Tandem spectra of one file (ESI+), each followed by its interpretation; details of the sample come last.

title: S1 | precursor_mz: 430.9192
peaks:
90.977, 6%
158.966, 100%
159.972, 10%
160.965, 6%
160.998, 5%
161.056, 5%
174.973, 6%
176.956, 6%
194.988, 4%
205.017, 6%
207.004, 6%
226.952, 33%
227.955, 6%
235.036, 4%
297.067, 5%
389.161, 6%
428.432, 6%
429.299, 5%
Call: Reads as inorganic or metal-containing ion. A better scan would help confirm this. Retention 12.6 min.

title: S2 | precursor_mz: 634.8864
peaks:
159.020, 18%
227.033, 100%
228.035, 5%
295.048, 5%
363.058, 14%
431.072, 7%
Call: Reads as inorganic or metal-containing ion. A better scan would help confirm this. Retention 13.1 min.

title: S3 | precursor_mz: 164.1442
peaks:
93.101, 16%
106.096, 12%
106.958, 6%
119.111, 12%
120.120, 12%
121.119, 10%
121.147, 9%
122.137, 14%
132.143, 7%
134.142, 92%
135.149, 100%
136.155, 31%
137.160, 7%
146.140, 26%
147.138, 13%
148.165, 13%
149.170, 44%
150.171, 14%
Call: Best ion formula, uncertain: C11H18N+. A better scan would help confirm this. Some main peaks are unassigned, so the spectrum may be mixed. Retention 12.2 min.

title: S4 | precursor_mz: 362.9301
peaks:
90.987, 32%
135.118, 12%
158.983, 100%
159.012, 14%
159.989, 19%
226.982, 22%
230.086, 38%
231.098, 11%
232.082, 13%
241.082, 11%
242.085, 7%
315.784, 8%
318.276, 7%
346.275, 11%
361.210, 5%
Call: Reads as inorganic or metal-containing ion. Retention 12.4 min.

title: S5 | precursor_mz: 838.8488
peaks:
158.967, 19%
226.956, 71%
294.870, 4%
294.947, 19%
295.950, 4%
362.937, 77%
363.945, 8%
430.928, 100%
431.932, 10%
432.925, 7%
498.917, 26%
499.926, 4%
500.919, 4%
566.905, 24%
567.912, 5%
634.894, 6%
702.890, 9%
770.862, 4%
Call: Likely salt cluster ion: C12H12O24Na13+. A better scan would help confirm this. Retention 12.9 min.

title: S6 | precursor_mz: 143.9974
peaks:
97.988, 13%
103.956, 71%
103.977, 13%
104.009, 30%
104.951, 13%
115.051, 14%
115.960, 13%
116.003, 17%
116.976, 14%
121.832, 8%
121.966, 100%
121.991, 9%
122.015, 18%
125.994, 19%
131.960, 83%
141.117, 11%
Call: Reads as inorganic or metal-containing ion. A better scan would help confirm this. Retention 13.4 min.

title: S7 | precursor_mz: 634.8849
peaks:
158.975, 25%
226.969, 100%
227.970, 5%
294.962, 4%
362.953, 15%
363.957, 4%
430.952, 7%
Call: Reads as inorganic or metal-containing ion. Retention 12.1 min.

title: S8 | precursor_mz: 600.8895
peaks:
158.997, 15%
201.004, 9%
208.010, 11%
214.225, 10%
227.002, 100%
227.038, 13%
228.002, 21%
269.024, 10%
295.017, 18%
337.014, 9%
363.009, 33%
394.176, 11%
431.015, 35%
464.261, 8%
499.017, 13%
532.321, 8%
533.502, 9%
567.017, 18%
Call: Reads as inorganic or metal-containing ion. A better scan would help confirm this. Retention 12.3 min.

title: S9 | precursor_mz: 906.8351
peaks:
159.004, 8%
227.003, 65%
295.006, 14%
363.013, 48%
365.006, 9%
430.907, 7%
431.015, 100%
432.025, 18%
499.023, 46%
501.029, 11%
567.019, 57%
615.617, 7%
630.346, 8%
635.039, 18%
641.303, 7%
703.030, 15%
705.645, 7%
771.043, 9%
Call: Likely salt cluster ion: C13H13O26Na14+. A better scan would help confirm this. Retention 12.3 min.

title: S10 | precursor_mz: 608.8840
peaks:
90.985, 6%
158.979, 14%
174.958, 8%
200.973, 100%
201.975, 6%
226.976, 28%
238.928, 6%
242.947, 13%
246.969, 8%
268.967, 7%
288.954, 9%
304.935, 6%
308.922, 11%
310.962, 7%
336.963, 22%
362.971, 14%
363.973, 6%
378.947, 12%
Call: Reads as inorganic or metal-containing ion. A better scan would help confirm this. Retention 13.2 min.

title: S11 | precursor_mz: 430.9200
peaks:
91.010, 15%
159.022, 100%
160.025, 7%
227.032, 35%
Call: Reads as inorganic or metal-containing ion. A better scan would help confirm this. Retention 13.1 min.

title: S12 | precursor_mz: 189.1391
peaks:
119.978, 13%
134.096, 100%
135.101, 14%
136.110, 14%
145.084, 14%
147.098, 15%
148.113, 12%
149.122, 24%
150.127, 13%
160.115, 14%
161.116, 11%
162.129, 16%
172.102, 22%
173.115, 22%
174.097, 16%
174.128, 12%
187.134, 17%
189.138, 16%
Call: Best ion formula, uncertain: C12H17N2+. A better scan would help confirm this. Some main peaks are unassigned, so the spectrum may be mixed. Retention 12.6 min.

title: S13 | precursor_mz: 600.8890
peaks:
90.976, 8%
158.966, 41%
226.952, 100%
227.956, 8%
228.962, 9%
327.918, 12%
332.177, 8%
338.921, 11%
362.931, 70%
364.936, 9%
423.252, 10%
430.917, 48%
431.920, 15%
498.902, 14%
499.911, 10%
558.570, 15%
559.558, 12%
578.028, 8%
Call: Reads as inorganic or metal-containing ion. A better scan would help confirm this. Retention 12.9 min.

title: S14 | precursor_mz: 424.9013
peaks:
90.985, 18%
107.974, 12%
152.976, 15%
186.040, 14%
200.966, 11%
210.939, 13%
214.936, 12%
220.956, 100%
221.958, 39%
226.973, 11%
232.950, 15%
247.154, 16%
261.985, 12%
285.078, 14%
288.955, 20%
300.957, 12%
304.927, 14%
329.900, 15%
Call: Reads as inorganic or metal-containing ion. A better scan would help confirm this. Retention 13.3 min.

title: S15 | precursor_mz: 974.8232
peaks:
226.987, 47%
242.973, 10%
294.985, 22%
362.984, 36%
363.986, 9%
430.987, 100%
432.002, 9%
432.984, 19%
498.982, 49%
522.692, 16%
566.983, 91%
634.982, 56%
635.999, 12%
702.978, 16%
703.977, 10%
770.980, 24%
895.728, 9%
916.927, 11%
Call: Best ion formula, uncertain: C63H108NO6+. A better scan would help confirm this. Some main peaks are unassigned, so the spectrum may be mixed. Retention 12.4 min.

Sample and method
Organism listed for the study: Scleractinia
Instrument: maXis
Preparation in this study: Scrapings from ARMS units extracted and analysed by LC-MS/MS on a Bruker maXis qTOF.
Study design: Scrapings from autonomous reef monitoring structures (ARMS) deployed around Papua New Guinea along a known pH gradient were profiled by LC-MS. The study aims to relate the metabolomes of the reef communities to the pH gradient.
Run details: method: maXis qTOF LC-MS; setting: coral reef with pH gradient, Papua New Guinea; material: ARMS unit scrapings
Study: Papua New Guinea pH gradient ARMS
